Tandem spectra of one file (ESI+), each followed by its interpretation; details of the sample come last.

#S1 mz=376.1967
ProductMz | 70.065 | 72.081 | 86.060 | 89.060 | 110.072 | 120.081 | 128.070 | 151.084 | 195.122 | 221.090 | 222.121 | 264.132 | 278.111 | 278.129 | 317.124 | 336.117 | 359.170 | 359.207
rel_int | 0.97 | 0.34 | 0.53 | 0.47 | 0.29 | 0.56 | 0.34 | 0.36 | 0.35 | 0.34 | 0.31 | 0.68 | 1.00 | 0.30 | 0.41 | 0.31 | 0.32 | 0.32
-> Losses from the precursor: NH3 to 359.170, C3H9N to 317.124. Low-mass fragments fit 128.070 C6H10NO2+, 120.081 C8H10N+, 89.060 C4H9O2+, 86.060 C4H8NO+, 72.081 C4H10N+, 70.065 C4H8N+. RT 102 s. Collision energy 35.

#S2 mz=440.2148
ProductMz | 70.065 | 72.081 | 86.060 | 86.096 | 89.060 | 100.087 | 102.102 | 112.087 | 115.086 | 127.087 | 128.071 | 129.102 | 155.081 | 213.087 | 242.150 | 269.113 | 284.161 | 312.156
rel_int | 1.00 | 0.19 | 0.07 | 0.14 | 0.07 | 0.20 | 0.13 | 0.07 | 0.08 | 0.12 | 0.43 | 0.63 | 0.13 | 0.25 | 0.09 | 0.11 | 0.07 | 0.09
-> Low-mass fragments fit 155.081 C7H11N2O2+, 129.102 C6H13N2O+, 128.071 C6H10NO2+, 127.087 C6H11N2O+, 115.086 C5H11N2O+, 112.087 C5H10N3+, 102.102 C4H12N3+, 100.087 C4H10N3+, 89.060 C4H9O2+, 86.096 C5H12N+, 86.060 C4H8NO+, 72.081 C4H10N+, 70.065 C4H8N+. RT 104 s. Collision energy 35.

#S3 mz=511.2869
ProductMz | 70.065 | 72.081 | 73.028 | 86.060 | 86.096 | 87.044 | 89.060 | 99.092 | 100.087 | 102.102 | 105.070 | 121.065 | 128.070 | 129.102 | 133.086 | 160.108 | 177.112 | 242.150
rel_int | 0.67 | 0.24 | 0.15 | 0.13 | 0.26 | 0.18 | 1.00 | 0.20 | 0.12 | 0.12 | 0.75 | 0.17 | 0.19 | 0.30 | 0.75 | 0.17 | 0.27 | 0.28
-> Tentative composition C23H39N6O7+. This spectrum alone may not be enough to confirm it. Estimated probability 0.64. RT 102 s. Collision energy 35.
Peak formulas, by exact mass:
- m/z 242.150 C11H20N3O3+
- m/z 177.112 C8H17O4+
- m/z 160.108 C6H14N3O2+
- m/z 129.102 C6H13N2O+
- m/z 128.070 C6H10NO2+
- m/z 121.065 C8H9O+
- m/z 105.070 C8H9+
- m/z 102.102 C4H12N3+
- m/z 100.087 C4H10N3+
- m/z 99.092 C5H11N2+
- m/z 89.060 C4H9O2+
- m/z 87.044 C4H7O2+
- m/z 86.096 C5H12N+
- m/z 86.060 C4H8NO+
- m/z 73.028 C3H5O2+
- m/z 72.081 C4H10N+
- m/z 70.065 C4H8N+

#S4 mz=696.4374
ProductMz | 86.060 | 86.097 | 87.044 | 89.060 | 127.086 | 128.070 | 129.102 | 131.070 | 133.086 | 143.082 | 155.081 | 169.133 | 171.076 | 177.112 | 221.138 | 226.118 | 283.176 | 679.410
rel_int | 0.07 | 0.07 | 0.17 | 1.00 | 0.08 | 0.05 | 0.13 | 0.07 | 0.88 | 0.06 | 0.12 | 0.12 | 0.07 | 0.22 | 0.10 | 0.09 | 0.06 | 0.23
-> [M+NH4]+ of C30H62O16, probably HO-PEG15-OH, OCCOCCOCCOCCOCCOCCOCCOCCOCCOCCOCCOCCOCCOCCOCCO. Estimated probability 0.89. RT 96 s. Collision energy 35.
Peak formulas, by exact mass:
- m/z 679.410 C30H63O16+ (NH3 lost)
- m/z 283.176 C12H27O7+ from *OCCOCCOCCOCCOCCOCCO
- m/z 221.138 C10H21O5+ from *CCOCCOCCOCCOCCO
- m/z 177.112 C8H17O4+ from *CCOCCOCCOCCO
- m/z 131.070 C6H11O3+
- m/z 89.060 C4H9O2+ from *CCOCCO
- m/z 87.044 C4H7O2+
Structure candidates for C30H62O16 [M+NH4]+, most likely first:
- HO-PEG15-OH, OCCOCCOCCOCCOCCOCCOCCOCCOCCOCCOCCOCCOCCOCCOCCO: 89%
- not listed: 11%

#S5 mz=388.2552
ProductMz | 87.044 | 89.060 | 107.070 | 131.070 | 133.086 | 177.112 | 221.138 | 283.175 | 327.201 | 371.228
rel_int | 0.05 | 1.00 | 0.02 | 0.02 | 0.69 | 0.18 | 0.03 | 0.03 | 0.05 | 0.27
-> Tentatively Octaethylene glycol, OCCOCCOCCOCCOCCOCCOCCOCCO (C16H34O9, [M+NH4]+). Estimated probability 0.51. RT 99 s. Collision energy 35.
Peak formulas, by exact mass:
- m/z 371.228 C16H35O9+ (NH3 lost)
- m/z 327.201 C14H31O8+ (C2H7NO lost)
- m/z 177.112 C8H17O4+
- m/z 89.060 C4H9O2+
- m/z 87.044 C4H7O2+
Structure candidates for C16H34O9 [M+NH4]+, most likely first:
- Octaethylene glycol, OCCOCCOCCOCCOCCOCCOCCOCCO: 51%
- not listed: 49%

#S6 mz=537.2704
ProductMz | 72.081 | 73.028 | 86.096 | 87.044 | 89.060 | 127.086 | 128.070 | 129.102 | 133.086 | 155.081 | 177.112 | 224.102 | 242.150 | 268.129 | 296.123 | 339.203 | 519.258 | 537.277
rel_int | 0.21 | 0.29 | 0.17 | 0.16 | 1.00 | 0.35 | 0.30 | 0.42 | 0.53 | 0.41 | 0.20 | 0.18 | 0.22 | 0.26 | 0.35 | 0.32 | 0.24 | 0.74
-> Losses from the precursor: H2O to 519.258. Low-mass fragments fit 155.081 C7H11N2O2+, 129.102 C6H13N2O+, 128.070 C6H10NO2+, 127.086 C6H11N2O+, 89.060 C4H9O2+, 87.044 C4H7O2+, 86.096 C5H12N+, 73.028 C3H5O2+, 72.081 C4H10N+. Tentative formulas, best first: C29H37N4O6+, score 0.26. RT 97 s. Collision energy 35.

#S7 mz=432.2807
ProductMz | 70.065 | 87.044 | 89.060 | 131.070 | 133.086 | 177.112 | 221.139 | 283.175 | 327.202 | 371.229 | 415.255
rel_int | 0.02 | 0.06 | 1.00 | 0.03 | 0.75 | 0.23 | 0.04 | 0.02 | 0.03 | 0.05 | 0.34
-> Tentatively Nonaethylene glycol, OCCOCCOCCOCCOCCOCCOCCOCCOCCO (C18H38O10, [M+NH4]+). Estimated probability 0.61. RT 98 s. Collision energy 35.
Peak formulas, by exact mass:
- m/z 415.255 C18H39O10+ (NH3 lost)
- m/z 371.229 C16H35O9+ (C2H7NO lost)
- m/z 177.112 C8H17O4+
- m/z 89.060 C4H9O2+
- m/z 87.044 C4H7O2+
Structure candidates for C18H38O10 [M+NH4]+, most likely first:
- Nonaethylene glycol, OCCOCCOCCOCCOCCOCCOCCOCCOCCO: 61%
- not listed: 39%

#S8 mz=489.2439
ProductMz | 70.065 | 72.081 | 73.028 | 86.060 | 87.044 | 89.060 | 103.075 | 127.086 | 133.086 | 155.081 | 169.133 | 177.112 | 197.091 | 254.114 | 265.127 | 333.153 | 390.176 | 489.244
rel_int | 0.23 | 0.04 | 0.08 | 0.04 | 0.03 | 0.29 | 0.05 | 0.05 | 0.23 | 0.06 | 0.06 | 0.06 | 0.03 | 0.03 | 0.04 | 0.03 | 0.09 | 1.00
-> Low-mass fragments fit 169.133 C9H17N2O+, 155.081 C7H11N2O2+, 127.086 C6H11N2O+, 103.075 C5H11O2+, 89.060 C4H9O2+, 87.044 C4H7O2+, 86.060 C4H8NO+, 73.028 C3H5O2+, 72.081 C4H10N+, 70.065 C4H8N+. The spectrum may be mixed. RT 98 s. Collision energy 35.

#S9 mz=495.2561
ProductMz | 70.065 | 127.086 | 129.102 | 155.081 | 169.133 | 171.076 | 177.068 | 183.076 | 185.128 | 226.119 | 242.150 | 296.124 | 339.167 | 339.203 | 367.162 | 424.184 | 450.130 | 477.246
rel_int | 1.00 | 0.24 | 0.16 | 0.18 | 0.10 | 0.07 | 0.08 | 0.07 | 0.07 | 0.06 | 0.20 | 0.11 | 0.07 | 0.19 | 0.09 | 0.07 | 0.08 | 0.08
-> Tentative composition C22H35N6O7+. Estimated probability 0.67. RT 98 s. Collision energy 35.
Peak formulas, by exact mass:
- m/z 477.246 C22H33N6O6+ (H2O lost)
- m/z 339.203 C16H27N4O4+ (C6H8N2O3 lost)
- m/z 296.124 C13H18N3O5+ (C9H17N3O2 lost)
- m/z 242.150 C11H20N3O3+
- m/z 226.119 C10H16N3O3+
- m/z 185.128 C9H17N2O2+
- m/z 183.076 C8H11N2O3+
- m/z 171.076 C7H11N2O3+
- m/z 169.133 C9H17N2O+
- m/z 155.081 C7H11N2O2+
- m/z 129.102 C6H13N2O+
- m/z 127.086 C6H11N2O+
- m/z 70.065 C4H8N+

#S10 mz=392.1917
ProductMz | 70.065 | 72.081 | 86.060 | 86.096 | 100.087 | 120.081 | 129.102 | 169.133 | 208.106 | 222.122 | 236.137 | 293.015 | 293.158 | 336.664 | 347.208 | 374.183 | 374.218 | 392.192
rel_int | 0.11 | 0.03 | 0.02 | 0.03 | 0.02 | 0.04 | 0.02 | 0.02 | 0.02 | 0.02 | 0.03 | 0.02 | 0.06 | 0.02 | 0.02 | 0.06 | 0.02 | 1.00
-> Low-mass fragments fit 169.133 C9H17N2O+, 129.102 C6H13N2O+, 120.081 C8H10N+, 100.087 C4H10N3+, 86.096 C5H12N+, 86.060 C4H8NO+, 72.081 C4H10N+, 70.065 C4H8N+. The spectrum may be mixed. RT 102 s. Collision energy 35.

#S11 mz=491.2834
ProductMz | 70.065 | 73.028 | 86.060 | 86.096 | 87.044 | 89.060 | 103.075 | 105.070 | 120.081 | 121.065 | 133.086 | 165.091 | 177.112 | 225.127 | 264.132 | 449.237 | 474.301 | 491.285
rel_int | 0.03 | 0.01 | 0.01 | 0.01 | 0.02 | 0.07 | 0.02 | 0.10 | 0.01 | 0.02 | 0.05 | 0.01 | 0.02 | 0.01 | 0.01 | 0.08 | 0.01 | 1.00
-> Losses from the precursor: C3H6 to 449.237. Low-mass fragments fit 121.065 C8H9O+, 120.081 C8H10N+, 105.070 C8H9+, 103.075 C5H11O2+, 89.060 C4H9O2+, 87.044 C4H7O2+, 86.096 C5H12N+, 86.060 C4H8NO+, 73.028 C3H5O2+, 70.065 C4H8N+. RT 103 s. Collision energy 35.

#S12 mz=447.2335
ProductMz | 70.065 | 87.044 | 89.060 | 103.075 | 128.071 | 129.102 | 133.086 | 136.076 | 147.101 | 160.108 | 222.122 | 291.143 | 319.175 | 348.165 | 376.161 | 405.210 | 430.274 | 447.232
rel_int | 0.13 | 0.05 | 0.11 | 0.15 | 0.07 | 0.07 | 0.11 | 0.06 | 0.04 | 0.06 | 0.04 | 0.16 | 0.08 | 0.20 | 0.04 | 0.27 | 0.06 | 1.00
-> Low-mass fragments fit 160.108 C6H14N3O2+, 147.101 C7H15O3+, 136.076 C8H10NO+, 129.102 C6H13N2O+, 128.071 C6H10NO2+, 103.075 C5H11O2+, 89.060 C4H9O2+, 87.044 C4H7O2+, 70.065 C4H8N+. The spectrum may be mixed. RT 103 s. Collision energy 35.

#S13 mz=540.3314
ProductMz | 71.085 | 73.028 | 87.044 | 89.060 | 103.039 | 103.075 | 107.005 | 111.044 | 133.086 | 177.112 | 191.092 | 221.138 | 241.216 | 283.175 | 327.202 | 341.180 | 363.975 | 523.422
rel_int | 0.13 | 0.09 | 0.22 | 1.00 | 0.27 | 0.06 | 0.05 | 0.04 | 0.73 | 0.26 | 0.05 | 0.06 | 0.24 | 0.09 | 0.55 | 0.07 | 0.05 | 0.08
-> Low-mass fragments fit 103.075 C5H11O2+, 103.039 C4H7O3+, 89.060 C4H9O2+, 87.044 C4H7O2+, 73.028 C3H5O2+, 71.085 C5H11+. Tentative formulas, best first: C25H51NO9P+, score 0.13. The spectrum may be mixed. RT 93 s. Collision energy 35.

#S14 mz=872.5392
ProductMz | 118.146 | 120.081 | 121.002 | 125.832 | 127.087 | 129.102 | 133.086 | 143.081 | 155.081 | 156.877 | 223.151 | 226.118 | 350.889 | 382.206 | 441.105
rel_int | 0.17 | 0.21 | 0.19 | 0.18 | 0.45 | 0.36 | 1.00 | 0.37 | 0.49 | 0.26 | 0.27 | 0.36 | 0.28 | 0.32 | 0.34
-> Low-mass fragments fit 155.081 C7H11N2O2+, 143.081 C6H11N2O2+, 129.102 C6H13N2O+, 127.087 C6H11N2O+, 120.081 C8H10N+. The spectrum may be mixed. RT 94 s. Collision energy 35.

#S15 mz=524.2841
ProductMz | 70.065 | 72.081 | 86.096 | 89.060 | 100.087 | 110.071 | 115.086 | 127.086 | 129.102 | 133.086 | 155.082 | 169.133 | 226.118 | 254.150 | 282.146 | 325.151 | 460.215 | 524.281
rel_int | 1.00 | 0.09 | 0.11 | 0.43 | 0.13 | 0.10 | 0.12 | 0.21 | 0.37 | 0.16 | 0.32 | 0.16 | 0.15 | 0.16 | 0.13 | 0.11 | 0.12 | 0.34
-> Tentative composition C22H47KNO10+. This ion alone may not settle the call. Estimated probability 0.83. The spectrum may be mixed. RT 102 s. Collision energy 35.
Peak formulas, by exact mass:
- m/z 524.281 precursor
- m/z 282.146 C13H25KNO3+
- m/z 254.150 C12H25KNO2+
- m/z 89.060 C4H9O2+
- m/z 86.096 C5H12N+
- m/z 72.081 C4H10N+
- m/z 70.065 C4H8N+

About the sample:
Species: Homo sapiens
Acquired on: Obitrap ID-X Tribrid
Decomposition stage: Fresh
Time: 2-10 days (fresh, pre-placement)
Method: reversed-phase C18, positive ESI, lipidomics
Material: tibial bone
Clinical group: deceased body donor
Dataset: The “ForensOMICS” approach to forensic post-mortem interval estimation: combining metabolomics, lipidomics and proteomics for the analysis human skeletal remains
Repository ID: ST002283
